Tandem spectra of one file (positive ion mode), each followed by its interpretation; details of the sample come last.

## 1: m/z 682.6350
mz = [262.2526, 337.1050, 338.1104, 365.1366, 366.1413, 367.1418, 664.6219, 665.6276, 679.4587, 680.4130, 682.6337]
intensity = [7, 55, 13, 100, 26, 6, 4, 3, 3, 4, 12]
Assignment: Assigned ions: 664.6219 C42H82NO4+, 262.2526 C18H32N+. The ion is C42H84NO5+. Elutes at 9.8 min.

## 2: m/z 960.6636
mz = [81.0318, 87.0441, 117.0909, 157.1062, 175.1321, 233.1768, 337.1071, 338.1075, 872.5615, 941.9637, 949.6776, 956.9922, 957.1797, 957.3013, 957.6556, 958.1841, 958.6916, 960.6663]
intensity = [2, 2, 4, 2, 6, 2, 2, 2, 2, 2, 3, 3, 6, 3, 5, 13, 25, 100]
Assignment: Small ions: 117.0909 C6H13O2+, 87.0441 C4H7O2+. Elutes at 9.8 min.

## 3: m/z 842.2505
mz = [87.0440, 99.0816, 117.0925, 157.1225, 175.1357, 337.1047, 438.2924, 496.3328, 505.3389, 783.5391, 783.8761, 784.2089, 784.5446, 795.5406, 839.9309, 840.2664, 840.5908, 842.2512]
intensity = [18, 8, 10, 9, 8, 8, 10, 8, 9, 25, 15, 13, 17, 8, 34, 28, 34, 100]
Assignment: Small ions: 157.1225 C9H17O2+, 87.0440 C4H7O2+. Elutes at 9.8 min.

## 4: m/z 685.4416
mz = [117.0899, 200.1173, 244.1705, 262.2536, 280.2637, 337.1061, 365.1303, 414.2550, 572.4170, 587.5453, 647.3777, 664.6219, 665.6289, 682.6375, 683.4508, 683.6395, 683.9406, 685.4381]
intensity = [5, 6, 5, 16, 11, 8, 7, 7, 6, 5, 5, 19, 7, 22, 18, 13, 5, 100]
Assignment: Unassigned. Elutes at 9.8 min.

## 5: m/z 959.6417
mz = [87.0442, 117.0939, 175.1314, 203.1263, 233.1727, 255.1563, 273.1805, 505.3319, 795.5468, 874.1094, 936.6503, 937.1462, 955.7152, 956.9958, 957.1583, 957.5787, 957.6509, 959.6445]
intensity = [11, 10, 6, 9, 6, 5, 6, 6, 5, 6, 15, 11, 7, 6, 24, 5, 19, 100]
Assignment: Small ions: 87.0442 C4H7O2+. Elutes at 9.8 min.

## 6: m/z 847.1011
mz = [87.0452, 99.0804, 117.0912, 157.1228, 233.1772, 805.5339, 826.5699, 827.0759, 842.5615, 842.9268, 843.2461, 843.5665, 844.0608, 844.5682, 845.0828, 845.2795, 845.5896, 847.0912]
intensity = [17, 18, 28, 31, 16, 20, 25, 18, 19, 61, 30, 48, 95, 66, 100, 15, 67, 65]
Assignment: Small ions: 157.1228 C9H17O2+, 117.0912 C6H13O2+. Elutes at 9.8 min.

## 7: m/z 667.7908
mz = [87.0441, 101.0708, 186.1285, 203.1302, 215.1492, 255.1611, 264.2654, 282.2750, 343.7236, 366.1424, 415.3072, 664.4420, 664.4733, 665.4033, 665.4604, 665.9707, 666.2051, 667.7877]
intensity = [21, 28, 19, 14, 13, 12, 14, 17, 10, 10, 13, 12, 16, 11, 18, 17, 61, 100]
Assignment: Likely inorganic or metal-containing ion. A better scan would help confirm this. Elutes at 9.9 min.

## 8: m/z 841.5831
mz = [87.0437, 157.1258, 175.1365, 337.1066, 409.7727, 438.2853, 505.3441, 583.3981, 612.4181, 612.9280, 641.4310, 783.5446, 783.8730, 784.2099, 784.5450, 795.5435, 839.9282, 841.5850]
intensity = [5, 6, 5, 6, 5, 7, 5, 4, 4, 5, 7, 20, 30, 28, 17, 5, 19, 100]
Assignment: Neutral losses: C2H6O to 795.5435. Small ions: 87.0437 C4H7O2+. Elutes at 9.9 min.

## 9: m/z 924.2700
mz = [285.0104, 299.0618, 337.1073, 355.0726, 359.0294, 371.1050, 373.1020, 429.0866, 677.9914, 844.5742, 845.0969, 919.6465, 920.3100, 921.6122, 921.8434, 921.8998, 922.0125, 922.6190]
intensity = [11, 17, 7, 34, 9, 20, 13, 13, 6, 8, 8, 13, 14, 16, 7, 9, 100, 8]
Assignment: Likely siloxane background ion. A better scan would help confirm this. Elutes at 9.9 min.

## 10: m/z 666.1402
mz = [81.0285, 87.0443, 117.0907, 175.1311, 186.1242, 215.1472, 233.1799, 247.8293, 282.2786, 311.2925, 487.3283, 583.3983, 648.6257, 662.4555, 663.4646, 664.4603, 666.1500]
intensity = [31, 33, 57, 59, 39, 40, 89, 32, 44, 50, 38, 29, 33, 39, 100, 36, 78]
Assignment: Likely inorganic or metal-containing ion. A better scan would help confirm this. Elutes at 9.9 min.

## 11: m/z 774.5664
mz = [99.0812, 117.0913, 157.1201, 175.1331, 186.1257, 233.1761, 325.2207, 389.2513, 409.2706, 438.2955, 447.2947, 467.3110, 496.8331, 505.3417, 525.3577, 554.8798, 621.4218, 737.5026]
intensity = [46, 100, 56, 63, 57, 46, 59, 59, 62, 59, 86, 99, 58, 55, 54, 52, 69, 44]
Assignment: Small ions: 117.0913 C6H13O2+, 99.0812 C6H11O+. Elutes at 9.9 min.

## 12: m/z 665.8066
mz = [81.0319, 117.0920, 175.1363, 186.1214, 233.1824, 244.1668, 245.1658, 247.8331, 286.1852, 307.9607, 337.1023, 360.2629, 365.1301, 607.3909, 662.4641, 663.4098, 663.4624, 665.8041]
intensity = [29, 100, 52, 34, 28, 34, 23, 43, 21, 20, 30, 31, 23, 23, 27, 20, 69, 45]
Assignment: Likely inorganic or metal-containing ion. A better scan would help confirm this. Elutes at 10.0 min.

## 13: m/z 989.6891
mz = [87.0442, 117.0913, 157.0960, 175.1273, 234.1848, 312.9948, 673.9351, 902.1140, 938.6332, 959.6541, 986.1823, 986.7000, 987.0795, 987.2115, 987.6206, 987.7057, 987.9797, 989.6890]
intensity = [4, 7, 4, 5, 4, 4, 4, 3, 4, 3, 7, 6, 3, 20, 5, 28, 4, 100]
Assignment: Small ions: 117.0913 C6H13O2+, 87.0442 C4H7O2+. Elutes at 10.0 min.

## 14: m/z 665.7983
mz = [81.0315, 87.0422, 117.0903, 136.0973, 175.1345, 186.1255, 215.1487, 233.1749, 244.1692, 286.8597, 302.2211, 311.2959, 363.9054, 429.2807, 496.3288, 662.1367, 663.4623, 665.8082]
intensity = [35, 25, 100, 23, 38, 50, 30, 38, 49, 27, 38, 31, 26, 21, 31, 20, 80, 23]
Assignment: Likely inorganic or metal-containing ion. A better scan would help confirm this. Elutes at 10.0 min.

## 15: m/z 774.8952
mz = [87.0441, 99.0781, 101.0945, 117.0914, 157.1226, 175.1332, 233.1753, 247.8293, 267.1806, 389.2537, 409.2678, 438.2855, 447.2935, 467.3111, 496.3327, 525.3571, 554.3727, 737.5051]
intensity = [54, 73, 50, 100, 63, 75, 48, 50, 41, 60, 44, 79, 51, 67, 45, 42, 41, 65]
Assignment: Small ions: 157.1226 C9H17O2+, 117.0914 C6H13O2+, 87.0441 C4H7O2+. Elutes at 10.0 min.

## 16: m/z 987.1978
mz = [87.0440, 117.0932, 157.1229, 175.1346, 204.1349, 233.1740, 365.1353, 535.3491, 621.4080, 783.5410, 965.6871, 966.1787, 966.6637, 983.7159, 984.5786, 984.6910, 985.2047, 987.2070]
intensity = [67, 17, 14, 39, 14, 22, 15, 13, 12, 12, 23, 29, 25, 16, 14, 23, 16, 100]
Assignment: Small ions: 157.1229 C9H17O2+, 87.0440 C4H7O2+. Elutes at 10.0 min.

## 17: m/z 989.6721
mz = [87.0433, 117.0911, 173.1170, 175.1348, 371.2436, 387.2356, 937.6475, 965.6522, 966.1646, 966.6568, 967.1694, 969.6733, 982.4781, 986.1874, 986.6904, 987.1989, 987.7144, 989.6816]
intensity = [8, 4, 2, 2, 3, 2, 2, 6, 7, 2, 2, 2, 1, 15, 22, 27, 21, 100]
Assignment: Small ions: 117.0911 C6H13O2+, 87.0433 C4H7O2+. Elutes at 10.0 min.

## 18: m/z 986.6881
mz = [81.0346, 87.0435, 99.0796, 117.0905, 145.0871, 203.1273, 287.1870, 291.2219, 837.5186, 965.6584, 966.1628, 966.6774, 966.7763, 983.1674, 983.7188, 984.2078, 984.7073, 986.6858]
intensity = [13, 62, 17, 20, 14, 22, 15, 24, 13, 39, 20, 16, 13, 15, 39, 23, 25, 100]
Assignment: Neutral losses: HF to 966.6774. Small ions: 87.0435 C4H7O2+. Elutes at 10.0 min.

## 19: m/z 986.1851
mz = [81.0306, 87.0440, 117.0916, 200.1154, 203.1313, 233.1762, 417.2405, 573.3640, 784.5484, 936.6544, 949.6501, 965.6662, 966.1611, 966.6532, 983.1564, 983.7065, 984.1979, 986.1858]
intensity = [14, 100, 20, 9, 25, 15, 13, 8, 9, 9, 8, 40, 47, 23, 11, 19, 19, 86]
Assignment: Small ions: 117.0916 C6H13O2+, 87.0440 C4H7O2+. Elutes at 10.1 min.

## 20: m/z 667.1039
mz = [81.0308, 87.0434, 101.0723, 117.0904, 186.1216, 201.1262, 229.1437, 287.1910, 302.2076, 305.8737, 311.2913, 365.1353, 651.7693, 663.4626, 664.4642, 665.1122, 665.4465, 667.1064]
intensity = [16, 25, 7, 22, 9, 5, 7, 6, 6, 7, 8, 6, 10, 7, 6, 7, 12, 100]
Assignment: Likely inorganic or metal-containing ion. A better scan would help confirm this. Elutes at 10.1 min.

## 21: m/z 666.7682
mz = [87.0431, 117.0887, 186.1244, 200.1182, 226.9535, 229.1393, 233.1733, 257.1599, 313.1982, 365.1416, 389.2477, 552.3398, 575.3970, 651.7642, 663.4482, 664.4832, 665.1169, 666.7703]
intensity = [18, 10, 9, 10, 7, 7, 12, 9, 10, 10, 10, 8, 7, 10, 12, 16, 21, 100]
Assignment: Likely inorganic or metal-containing ion. A better scan would help confirm this. Elutes at 10.1 min.

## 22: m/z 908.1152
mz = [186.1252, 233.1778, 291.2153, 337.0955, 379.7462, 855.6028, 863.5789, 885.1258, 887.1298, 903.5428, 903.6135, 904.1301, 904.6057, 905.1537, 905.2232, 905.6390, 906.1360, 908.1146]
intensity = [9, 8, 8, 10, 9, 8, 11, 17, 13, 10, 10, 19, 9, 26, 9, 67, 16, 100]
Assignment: Not annotated. Elutes at 10.2 min.

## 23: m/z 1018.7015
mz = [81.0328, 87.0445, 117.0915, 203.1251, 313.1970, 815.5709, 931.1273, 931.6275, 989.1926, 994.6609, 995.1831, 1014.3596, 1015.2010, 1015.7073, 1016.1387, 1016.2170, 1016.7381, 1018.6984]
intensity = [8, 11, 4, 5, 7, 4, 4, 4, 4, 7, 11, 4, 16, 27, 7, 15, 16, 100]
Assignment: Small ions: 117.0915 C6H13O2+, 87.0445 C4H7O2+. Elutes at 10.2 min.

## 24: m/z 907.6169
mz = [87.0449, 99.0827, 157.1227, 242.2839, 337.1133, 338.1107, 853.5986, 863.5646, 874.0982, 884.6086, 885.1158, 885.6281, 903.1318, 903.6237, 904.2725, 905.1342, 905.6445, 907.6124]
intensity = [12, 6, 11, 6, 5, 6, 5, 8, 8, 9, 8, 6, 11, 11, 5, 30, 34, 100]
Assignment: Small ions: 157.1227 C9H17O2+, 87.0449 C4H7O2+. Elutes at 10.2 min.

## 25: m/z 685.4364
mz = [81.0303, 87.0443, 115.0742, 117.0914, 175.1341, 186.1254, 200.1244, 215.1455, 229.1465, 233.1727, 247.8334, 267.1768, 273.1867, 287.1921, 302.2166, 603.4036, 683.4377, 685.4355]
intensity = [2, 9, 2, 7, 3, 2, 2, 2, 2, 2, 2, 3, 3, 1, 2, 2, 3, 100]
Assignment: Tentative composition C42H63NaO4P+. This ion alone may not settle the call. Elutes at 10.3 min.

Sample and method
Instrument: maXis
Run type: blank
Project: Danone fermentation study
Tags: fecal, fermentation, fermented foods
